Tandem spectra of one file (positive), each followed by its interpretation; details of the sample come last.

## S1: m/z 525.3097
70.0655/0.146 <C4H8N+>;
72.0811/0.305 <C4H10N+>;
84.0810/0.042 <C5H10N+>;
86.0966/1.000 <C5H12N+>;
87.0999/0.045;
120.0809/0.712;
121.0843/0.053;
166.0865/0.128 <C9H12NO2+>;
219.1496/0.338 <C13H19N2O+>;
220.1534/0.065;
233.1653/0.134 <C14H21N2O+>;
247.1442/0.267 <C14H19N2O2+>;
248.1479/0.055;
261.1591/0.097 <C15H21N2O2+>;
265.1536/0.051 <C14H21N2O3+>;
279.1702/0.195 <C15H23N2O3+>;
280.1732/0.042;
360.2269/0.041 <C20H30N3O3+>
Call: Ion C29H41N4O5+, likely [M+H]+ of C29H40N4O5; structure open. A better scan would help confirm this. Retention 3.2 min.
Candidates for C29H40N4O5 [M+H]+, with the chance of each: 13% CC(C)CC(NC(=O)C(NC(=O)C(N)Cc1ccccc1)C(C)C)C(=O)NC(Cc1ccccc1)C(=O)O (in silico); 4% CCC(C)C(NC(=O)C(NC(=O)C(N)Cc1ccccc1)C(C)C)C(=O)NC(Cc1ccccc1)C(=O)O (in silico); 83% other

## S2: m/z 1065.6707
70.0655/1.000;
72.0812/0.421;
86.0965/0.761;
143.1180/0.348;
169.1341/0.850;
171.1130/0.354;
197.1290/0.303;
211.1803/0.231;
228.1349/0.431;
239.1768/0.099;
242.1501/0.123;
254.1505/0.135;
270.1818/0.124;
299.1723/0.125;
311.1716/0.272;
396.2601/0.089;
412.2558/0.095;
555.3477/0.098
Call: Fragments with one fitting formula: 86.0965 C5H12N+, 72.0812 C4H10N+, 70.0655 C4H8N+. Retention 3.3 min.

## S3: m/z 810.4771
70.0655/0.584 <C4H8N+>;
72.0811/0.323 <C4H10N+>;
86.0966/0.480 <C5H12N+>;
120.0808/1.000;
121.0841/0.265;
157.0973/0.110 <C7H13N2O2+>;
185.0921/0.142 <C8H13N2O3+>;
215.1393/0.904 <C10H19N2O3+>;
216.1427/0.334;
219.1495/0.544 <C13H19N2O+>;
220.1533/0.285;
233.1648/0.120 <C14H21N2O+>;
235.1081/0.140;
247.1443/0.492;
248.1474/0.212;
261.1601/0.128;
302.1707/0.157;
303.1725/0.106
Call: Ion C40H65N7NaO9+, likely [M+Na]+ of C40H65N7O9; structure open. Another ion of the same compound would help confirm this. Retention 3.3 min.

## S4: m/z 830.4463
70.0656/0.902 <C4H8N+>;
72.0812/0.159 <C4H10N+>;
84.0811/0.092 <C5H10N+>;
86.0966/0.561 <C5H12N+>;
116.0713/0.103 <C5H10NO2+>;
120.0808/1.000;
129.1024/0.119;
136.0765/0.097 <C8H10NO+>;
159.0919/0.079 <C10H11N2+>;
199.1056/0.112 <C7H13N5O2+•>;
227.1013/0.081;
292.1292/0.133;
465.0566/0.076
Call: Ion formula probably C44H60N7O9+. Retention 3.4 min.

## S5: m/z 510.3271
67.0547/0.241 <C5H7+>;
71.0859/0.289 <C5H11+>;
81.0701/0.341 <C6H9+>;
93.0699/0.275 <C7H9+>;
97.1014/0.308 <C7H13+>;
99.0806/0.342 <C6H11O+>;
109.1016/0.267 <C8H13+>;
125.0964/0.406 <C8H13O+>;
151.1119/0.388 <C10H15O+>;
161.1331/0.266 <C12H17+>;
173.1177/0.439 <C9H17O3+>;
179.1432/0.270 <C12H19O+>;
189.1122/0.556 <C9H17O4+>;
195.1381/0.415 <C12H19O2+>;
277.2161/1.000 <C18H29O2+>;
278.2194/0.248;
295.2267/0.358;
355.0815/0.395
Call: Ion C24H48NO10+, likely [M+NH4]+ of C24H44O10; structure open. Retention 3.4 min.

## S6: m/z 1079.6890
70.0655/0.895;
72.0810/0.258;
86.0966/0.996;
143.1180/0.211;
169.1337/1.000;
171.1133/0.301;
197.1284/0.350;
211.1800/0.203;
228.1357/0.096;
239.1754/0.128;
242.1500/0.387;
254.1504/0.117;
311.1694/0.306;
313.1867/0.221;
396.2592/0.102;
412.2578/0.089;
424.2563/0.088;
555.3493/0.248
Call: Fragments with one fitting formula: 86.0966 C5H12N+, 72.0810 C4H10N+, 70.0655 C4H8N+. Retention 3.5 min.

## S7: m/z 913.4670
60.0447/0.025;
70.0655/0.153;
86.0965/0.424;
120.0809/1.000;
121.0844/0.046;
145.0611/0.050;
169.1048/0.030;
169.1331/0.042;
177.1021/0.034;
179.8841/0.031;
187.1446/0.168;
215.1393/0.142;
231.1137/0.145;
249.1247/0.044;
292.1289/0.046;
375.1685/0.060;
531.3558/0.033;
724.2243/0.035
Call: Fragments with one fitting formula: 86.0965 C5H12N+, 70.0655 C4H8N+. Retention 3.5 min.

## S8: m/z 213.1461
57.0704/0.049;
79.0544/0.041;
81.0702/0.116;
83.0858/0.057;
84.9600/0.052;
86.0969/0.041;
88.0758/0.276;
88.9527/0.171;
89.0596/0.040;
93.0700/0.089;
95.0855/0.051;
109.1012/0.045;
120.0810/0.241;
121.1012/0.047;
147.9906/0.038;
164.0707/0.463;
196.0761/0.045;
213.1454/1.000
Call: Fragments with one fitting formula: 89.0596 C4H9O2+, 57.0704 C4H9+. Retention 3.5 min.

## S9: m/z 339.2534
69.0703/0.597 <C5H9+>;
81.0700/0.651 <C6H9+>;
83.0858/0.386 <C6H11+>;
93.0699/0.309 <C7H9+>;
95.0858/0.907 <C7H11+>;
97.1012/0.381 <C7H13+>;
107.0856/0.385 <C8H11+>;
109.1014/0.606 <C8H13+>;
121.1013/0.373 <C9H13+>;
123.1172/0.573 <C9H15+>;
137.0962/0.317 <C9H13O+>;
137.1326/0.385 <C10H17+>;
139.1120/0.382 <C9H15O+>;
165.0914/0.651 <C10H13O2+>;
258.0584/1.000;
303.2319/0.559 <C20H31O2+ loss of 2 H2O>;
321.2428/0.636 <C20H33O3+ loss of H2O>;
339.2516/0.588 <C20H35O4+ precursor>
Call: Ion C20H35O4+, likely [M+H]+ of C20H34O4; structure open. Retention 3.6 min.
Candidates for C20H34O4 [M+H]+, with the chance of each: 7% CCC1OC(=O)CC(=O)C(C)C(C)C(C)CCC(=O)C(C)CC1C; 4% CCC=CC(CC)CCCC1(CC)CC(C=CC(=O)O)(CC)OO1; 89% other

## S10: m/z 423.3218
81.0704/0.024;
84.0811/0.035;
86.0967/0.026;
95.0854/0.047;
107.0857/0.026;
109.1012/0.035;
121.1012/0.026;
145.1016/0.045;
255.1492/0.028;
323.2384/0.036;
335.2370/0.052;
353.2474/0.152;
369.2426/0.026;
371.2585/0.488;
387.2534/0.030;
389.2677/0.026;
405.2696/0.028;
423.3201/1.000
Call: Ion formula probably C24H43N2O4+. Another ion of the same compound would help confirm this. Retention 3.6 min.

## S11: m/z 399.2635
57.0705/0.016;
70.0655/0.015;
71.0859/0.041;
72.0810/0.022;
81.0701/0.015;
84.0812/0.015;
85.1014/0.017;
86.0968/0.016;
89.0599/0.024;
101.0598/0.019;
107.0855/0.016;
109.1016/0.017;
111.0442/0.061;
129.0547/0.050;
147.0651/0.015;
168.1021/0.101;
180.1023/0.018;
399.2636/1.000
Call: Fragments with one fitting formula: 109.1016 C8H13+, 107.0855 C8H11+, 89.0599 C4H9O2+, 86.0968 C5H12N+, 85.1014 C6H13+, 84.0812 C5H10N+, 81.0701 C6H9+, 72.0810 C4H10N+, 71.0859 C5H11+, 70.0655 C4H8N+, 57.0705 C4H9+. Retention 3.7 min.

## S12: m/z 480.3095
86.0965/0.117 <C5H12N+>;
104.1071/1.000 <C5H14NO+>;
105.1106/0.038;
107.0490/0.022;
120.0810/0.053;
125.0002/0.033;
184.0735/0.295 <C5H15NO4P+>;
253.1958/0.036;
271.2043/0.064
Call: A weak lead: LPC 15:1, C23H46NO7P, [M+H]+. Retention 3.7 min.

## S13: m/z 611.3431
70.0655/0.024;
86.0967/0.030;
180.1021/1.000 <C10H14NO2+>;
181.1059/0.106;
303.1699/0.114 <C17H23N2O3+>;
305.1851/0.024;
311.0903/0.020
Call: Ion formula probably C33H47N4O7+. Class: Tetrapyrroles and derivatives. Retention 3.7 min.

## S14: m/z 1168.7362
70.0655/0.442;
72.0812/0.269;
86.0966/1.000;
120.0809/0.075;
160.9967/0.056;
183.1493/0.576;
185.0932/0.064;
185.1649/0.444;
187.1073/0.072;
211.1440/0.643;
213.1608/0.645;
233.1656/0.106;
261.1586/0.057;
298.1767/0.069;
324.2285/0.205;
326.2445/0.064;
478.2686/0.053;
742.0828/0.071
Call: Fragments with one fitting formula: 86.0966 C5H12N+, 72.0812 C4H10N+, 70.0655 C4H8N+. Retention 3.7 min.

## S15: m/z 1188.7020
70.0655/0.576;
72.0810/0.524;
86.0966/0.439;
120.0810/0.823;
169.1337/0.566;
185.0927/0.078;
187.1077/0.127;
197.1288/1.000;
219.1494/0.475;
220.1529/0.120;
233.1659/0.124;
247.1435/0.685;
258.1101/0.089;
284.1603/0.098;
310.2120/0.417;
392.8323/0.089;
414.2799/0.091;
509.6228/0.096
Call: Fragments with one fitting formula: 86.0966 C5H12N+, 72.0810 C4H10N+, 70.0655 C4H8N+. Retention 3.7 min.

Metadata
Organism or sample type: Mus musculus
Instrument: QExactive
Time: 2 weeks
Material: feces
Strain: DBA/2J
Data set: Mouse Paroxetine administration
Keywords: fecal metabolome, paroxetine, mouse
